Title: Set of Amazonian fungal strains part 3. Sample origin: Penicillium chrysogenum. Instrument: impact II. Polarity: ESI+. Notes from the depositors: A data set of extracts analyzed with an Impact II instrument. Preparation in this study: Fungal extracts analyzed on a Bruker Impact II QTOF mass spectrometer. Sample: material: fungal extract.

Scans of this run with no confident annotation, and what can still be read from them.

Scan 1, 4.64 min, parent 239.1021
67.0563 137
70.0652 144 C4H8N+
77.0386 281 C6H5+
79.0540 366 C6H7+
81.0341 157 C5H5O+
83.0502 186
88.0390 170 C3H6NO2+
91.0543 863 C7H7+
93.0702 235 C7H9+
95.0485 281 C6H7O+
102.0547 178 C4H8NO2+
103.0541 148 C8H7+
105.0697 370 C8H9+
107.0855 134 C8H11+
110.0605 351 C6H8NO+
111.0576 156
115.0545 297 C9H7+
116.0625 145 C9H8+•
121.0642 568 C8H9O+
125.0589 189 C7H9O2+
131.0870 263
133.0675 140
135.0454 223
143.0921 162
149.0586 180
149.0960 917 C10H13O+ (CH2N2O3 lost)
153.0548 999 C8H9O3+ (C3H6N2O lost)
159.0812 178
165.0916 175 C10H13O2+ (CH2N2O2 lost)
177.0916 671
177.9919 154
181.0786 200
193.0918 221
195.1022 420
221.0913 258 C11H13N2O3+ (H2O lost)
223.0941 465
ID: Ion formula probably C11H15N2O4+.

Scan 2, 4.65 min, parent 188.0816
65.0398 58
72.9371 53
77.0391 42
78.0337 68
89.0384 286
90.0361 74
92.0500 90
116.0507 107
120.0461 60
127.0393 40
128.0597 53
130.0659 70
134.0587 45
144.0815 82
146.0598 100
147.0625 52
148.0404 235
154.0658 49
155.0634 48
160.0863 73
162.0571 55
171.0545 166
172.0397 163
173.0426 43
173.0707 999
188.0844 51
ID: Likely formula C10H9N3O ([M+H]+, ion C10H10N3O+).

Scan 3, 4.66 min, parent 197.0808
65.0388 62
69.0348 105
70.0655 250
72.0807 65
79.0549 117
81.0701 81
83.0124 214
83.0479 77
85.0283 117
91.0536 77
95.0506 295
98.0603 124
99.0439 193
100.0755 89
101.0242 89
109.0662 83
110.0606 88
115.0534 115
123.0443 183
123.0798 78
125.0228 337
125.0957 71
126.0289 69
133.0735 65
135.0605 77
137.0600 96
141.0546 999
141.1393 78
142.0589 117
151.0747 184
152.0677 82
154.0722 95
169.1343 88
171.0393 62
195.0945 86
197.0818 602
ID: Small ions: 123.0443 C7H7O2+, 101.0242 C4H5O3+, 91.0536 C7H7+, 85.0283 C4H5O2+, 83.0124 C4H3O2+, 81.0701 C6H9+, 79.0549 C6H7+, 65.0388 C5H5+. Formula: undetermined. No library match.

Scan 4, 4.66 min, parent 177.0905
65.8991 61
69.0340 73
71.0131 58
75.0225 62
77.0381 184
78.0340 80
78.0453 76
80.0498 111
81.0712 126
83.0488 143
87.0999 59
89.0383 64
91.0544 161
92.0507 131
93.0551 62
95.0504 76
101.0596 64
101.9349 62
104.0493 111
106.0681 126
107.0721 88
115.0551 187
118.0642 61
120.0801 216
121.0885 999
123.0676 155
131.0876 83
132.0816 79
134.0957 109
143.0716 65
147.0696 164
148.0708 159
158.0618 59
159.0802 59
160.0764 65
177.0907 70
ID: Small ions: 132.0816 C9H10N+, 120.0801 C8H10N+, 115.0551 C9H7+, 104.0493 C7H6N+, 91.0544 C7H7+, 89.0383 C7H5+, 77.0381 C6H5+, 71.0131 C3H3O2+, 69.0340 C4H5O+. Often a marker: 120.0801 (phenylalanine immonium), 91.0544 (benzyl or tropylium); isomers are possible. Formula: undetermined. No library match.

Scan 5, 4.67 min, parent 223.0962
77.0387 136 C6H5+
79.0540 102 C6H7+
81.0333 88 C5H5O+
84.0812 60
91.0544 365 C7H7+
93.0701 236 C7H9+
95.0485 144 C6H7O+
103.0542 610 C8H7+
104.0492 84
105.0468 67
105.0560 56
106.0624 54
107.0488 78 C7H7O+
109.0515 77
110.0593 70
119.0500 55 C8H7O+
120.0451 70
121.0654 999 C8H9O+
123.0691 73
130.0652 97
133.0530 420
146.0599 83
149.0238 102 C8H5O3+ (C4H10O lost)
149.0605 128 C9H9O2+ (C3H6O2 lost)
149.0963 61 C10H13O+ (C2H2O3 lost)
153.0560 85
161.0469 69
162.0551 83
164.0709 538
165.0587 60
176.0706 150
177.0929 65
204.0655 985
204.1394 102
205.0695 131
223.0952 65 C12H15O4+ (precursor)
ID: Likely formula C12H14O4 ([M+H]+, ion C12H15O4+).

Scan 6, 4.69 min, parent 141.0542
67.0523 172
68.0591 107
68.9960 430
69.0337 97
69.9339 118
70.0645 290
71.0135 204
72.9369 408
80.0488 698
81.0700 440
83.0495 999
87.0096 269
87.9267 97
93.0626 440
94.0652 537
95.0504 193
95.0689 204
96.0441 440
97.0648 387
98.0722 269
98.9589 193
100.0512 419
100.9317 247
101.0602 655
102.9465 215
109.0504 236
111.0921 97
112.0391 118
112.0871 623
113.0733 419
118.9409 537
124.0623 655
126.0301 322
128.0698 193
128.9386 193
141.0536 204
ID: Precursor loses CO2 to 97.0648, CH2O2 to 95.0504. Small ions: 112.0391 C5H6NO2+, 101.0602 C5H9O2+, 83.0495 C5H7O+, 81.0700 C6H9+, 80.0488 C5H6N+, 71.0135 C3H3O2+. Formula: undetermined. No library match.

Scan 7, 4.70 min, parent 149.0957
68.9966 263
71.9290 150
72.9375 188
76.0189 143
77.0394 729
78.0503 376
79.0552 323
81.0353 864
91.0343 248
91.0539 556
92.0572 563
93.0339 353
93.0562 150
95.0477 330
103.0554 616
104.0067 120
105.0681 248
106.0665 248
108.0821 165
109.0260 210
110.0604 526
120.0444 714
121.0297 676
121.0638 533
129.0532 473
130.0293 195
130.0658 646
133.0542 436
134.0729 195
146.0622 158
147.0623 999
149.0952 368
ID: Ion formula probably C10H13O+. Some main peaks are unassigned, so the spectrum may be mixed.

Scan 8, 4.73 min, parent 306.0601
65.0378 100 C5H5+
68.0564 104
79.0539 134 C6H7+
83.0135 181 C4H3O2+
87.0442 134 C4H7O2+
92.0499 172 C6H6N+
94.0648 198 C6H8N+
99.0435 106 C5H7O2+
106.0654 185 C7H8N+
107.0505 109
110.0606 292 C6H8NO+
113.1065 189
116.0500 100 C8H6N+
121.0302 222
124.0386 507 C6H6NO2+
125.0724 200
134.0600 149 C8H8NO+
137.0607 166 C8H9O2+
139.0562 192
142.0494 107 C6H8NO3+
148.0380 119
160.0777 136
163.0413 124
166.0507 466 C8H8NO3+
167.0530 134
173.0828 107 C11H11NO+•
190.0532 341
191.0535 138
194.0786 104
215.0447 121
234.0746 569
245.1300 119
251.1289 115
260.0557 999 C13H10NO5+ (CH2O2 lost)
265.1206 100
304.1910 106
ID: Ion formula probably C14H12NO7+.

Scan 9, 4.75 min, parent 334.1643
80.0489 38 C5H6N+
83.0122 19 C4H3O2+
101.0599 19 C5H9O2+
106.0651 26 C7H8N+
117.0687 25
120.0816 36 C8H10N+
122.0599 22 C7H8NO+
128.0506 19 C9H6N+
132.0805 54 C9H10N+
133.0881 42
134.0605 45 C8H8NO+
134.0965 55 C9H12N+
135.1104 31
147.1036 26 C10H13N+•
150.0911 23 C9H12NO+
155.0635 22
158.0975 20 C11H12N+
160.0752 91 C10H10NO+
162.0911 51 C10H12NO+
167.0966 35
172.1123 29 C12H14N+
173.1076 18
174.0919 71 C11H12NO+
176.1066 125 C11H14NO+
190.1230 22 C12H16NO+
198.1272 64 C14H16N+
214.1223 21 C14H16NO+
222.0728 20
235.1178 38
242.1189 39 C15H16NO2+ (C3H8O3 lost)
243.0908 24
260.1275 171 C15H18NO3+ (C3H6O2 lost)
261.1344 144
316.1539 127 C18H22NO4+ (H2O lost)
332.1592 33
334.1648 999
ID: Likely formula C18H23NO5 ([M+H]+, ion C18H24NO5+).
Structure candidates for C18H23NO5 [M+H]+, most likely first: C#CCN1C(=O)C(CC(=O)O)CC2(C(=O)OCC)CCC(C)C=C12, p=0.16; CC#CCN1C(=O)C(CC(=O)O)CC2(C(=O)OCC)CCCC=C12, p=0.12; CCOC(=O)C12CCCC3=C1N(CC=C3C)C(=O)C(CC(=O)O)C2, p=0.03; not listed, p=0.69

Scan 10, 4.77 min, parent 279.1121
83.0130 52 C4H3O2+
91.0548 203 C7H7+
92.0507 58
102.0546 119 C4H8NO2+
103.0544 185 C8H7+
107.0492 323 C7H7O+
115.0535 51 C9H7+
119.0494 53 C8H7O+
120.0805 67 C8H10N+
121.0295 68
130.0658 193 C9H8N+
131.0493 187 C9H7O+
132.0456 54
136.0762 193 C8H10NO+
141.0540 60
147.0549 50 C8H7N2O+
149.0241 256
156.0686 112 C10H8N2+•
157.0768 172 C10H9N2+
158.0594 59 C10H8NO+
159.0665 52
171.1122 59
174.0747 51
178.0797 46
185.0711 838 C11H9N2O+ (C6H6O lost)
186.0769 102
187.0829 56
207.0809 70 C15H11O+ (C2H4N2O lost)
217.0832 52
219.0640 57
233.0853 55
234.0766 95
235.0768 49 C16H11O2+ (CH4N2 lost)
245.0809 48
252.1011 59 C16H14NO2+ (HCN lost)
279.1130 999 C17H15N2O2+ (precursor)
ID: Likely formula C17H14N2O2 ([M+H]+, ion C17H15N2O2+).

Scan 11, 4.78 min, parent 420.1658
81.0447 29 C4H5N2+
105.0694 17 C8H9+
106.0403 27 C5H4N3+
107.0484 17 C7H7O+
108.0557 59 C5H6N3+
119.0604 78 C7H7N2+
121.0653 18
145.0757 23 C9H9N2+
174.1026 43 C10H12N3+
183.0915 16 C12H11N2+
187.0758 32 C12H11O2+
196.1007 19
197.1075 31 C13H13N2+
202.0976 47 C11H12N3O+
211.1234 68 C14H15N2+
211.1435 38
212.0722 21
212.1289 26
213.1381 15 C14H17N2+
225.1016 23 C14H13N2O+
234.0900 32
235.0972 22
239.1182 123 C15H15N2O+
240.1204 23
249.1014 20
250.1059 17
258.0859 22
263.0924 20 C15H11N4O+
267.1121 16 C16H15N2O2+
279.0858 17
280.0836 25 C14H10N5O2+
307.1065 46
384.1446 20 C22H18N5O2+ (2 H2O lost)
402.1554 224 C22H20N5O3+ (H2O lost)
403.1579 42
420.1661 999 C22H22N5O4+ (precursor)
ID: Ion formula probably C22H22N5O4+.
Structure candidates for C22H21N5O4 [M+H]+, most likely first: O=C(Nc1ccc(C(O)C2COCC(=O)N2Cc2ccccn2)cc1)c1cnccn1, p=0.19; not listed, p=0.81

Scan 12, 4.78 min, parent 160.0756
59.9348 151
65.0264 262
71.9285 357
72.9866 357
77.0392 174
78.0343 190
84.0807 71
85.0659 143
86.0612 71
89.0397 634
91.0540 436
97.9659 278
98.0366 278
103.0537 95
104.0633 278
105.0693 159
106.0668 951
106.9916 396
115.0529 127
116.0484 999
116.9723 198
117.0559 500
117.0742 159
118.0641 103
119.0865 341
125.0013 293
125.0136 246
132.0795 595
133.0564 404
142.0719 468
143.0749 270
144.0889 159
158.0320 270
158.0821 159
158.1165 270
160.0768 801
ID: Composition C10H10NO+; not identified further. Some main peaks are unassigned, so the spectrum may be mixed.

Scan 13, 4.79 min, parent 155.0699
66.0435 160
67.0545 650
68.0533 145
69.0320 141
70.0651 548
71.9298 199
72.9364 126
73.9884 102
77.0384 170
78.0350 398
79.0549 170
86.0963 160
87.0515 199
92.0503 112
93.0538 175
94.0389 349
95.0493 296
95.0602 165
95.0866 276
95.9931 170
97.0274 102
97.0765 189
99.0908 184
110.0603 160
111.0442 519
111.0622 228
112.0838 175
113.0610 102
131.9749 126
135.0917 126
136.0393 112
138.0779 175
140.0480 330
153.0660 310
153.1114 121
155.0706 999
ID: Precursor loses C2H2O to 113.0610, C2H4O2 to 95.0493. Small ions: 110.0603 C6H8NO+, 97.0765 C5H9N2+, 95.0866 C7H11+, 95.0602 C5H7N2+, 92.0503 C6H6N+, 79.0549 C6H7+, 77.0384 C6H5+, 67.0545 C5H7+. Formula: undetermined. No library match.

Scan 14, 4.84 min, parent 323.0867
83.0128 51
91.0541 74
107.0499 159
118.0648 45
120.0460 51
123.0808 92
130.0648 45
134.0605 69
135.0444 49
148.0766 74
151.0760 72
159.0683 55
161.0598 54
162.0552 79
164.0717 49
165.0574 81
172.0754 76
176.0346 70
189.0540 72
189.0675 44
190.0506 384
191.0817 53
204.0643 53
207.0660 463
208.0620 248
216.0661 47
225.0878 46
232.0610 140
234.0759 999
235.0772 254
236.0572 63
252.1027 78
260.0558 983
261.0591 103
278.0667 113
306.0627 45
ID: Likely metal adduct ion.

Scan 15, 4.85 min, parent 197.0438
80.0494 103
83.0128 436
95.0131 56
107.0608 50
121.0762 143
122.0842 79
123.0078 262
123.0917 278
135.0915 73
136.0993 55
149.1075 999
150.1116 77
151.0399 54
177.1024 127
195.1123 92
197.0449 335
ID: Likely formula C9H8O5 ([M+H]+, ion C9H9O5+). Some main peaks are unassigned, so the spectrum may be mixed.

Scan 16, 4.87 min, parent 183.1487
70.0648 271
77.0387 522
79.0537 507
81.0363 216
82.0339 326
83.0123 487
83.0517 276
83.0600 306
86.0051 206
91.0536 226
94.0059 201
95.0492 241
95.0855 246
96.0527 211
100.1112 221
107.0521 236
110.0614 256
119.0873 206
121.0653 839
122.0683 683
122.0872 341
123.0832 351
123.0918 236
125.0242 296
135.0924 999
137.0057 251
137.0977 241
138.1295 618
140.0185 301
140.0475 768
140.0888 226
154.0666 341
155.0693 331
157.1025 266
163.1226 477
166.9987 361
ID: Ion formula probably C10H19N2O+. Some main peaks are unassigned, so the spectrum may be mixed.
